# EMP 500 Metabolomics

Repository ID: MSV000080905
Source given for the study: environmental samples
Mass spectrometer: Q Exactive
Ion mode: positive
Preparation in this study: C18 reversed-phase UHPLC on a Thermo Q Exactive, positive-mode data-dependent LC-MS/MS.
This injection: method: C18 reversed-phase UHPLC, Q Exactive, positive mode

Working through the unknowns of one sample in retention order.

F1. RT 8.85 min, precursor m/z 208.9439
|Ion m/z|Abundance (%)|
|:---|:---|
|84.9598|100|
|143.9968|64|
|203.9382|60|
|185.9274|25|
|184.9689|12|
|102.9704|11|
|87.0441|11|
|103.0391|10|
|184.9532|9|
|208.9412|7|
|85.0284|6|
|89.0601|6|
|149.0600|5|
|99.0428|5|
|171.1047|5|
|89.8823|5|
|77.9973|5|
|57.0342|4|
Reads as inorganic or metal-containing ion.

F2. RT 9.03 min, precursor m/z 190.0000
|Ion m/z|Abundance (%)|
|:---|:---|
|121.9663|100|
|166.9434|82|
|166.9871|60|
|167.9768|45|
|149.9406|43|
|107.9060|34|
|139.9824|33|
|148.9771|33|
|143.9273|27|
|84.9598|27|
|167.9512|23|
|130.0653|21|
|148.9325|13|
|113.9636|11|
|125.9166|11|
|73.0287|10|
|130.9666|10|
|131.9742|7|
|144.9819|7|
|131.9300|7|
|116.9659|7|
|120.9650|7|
Reads as inorganic or metal-containing ion.

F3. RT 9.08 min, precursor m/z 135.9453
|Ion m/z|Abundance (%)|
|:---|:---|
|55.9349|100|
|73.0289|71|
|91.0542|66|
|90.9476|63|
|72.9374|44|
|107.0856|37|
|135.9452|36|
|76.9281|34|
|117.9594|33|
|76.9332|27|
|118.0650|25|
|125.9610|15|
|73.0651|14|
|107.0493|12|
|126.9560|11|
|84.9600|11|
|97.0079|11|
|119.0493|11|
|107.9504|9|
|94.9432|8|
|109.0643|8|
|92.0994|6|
Reads as inorganic or metal-containing ion.
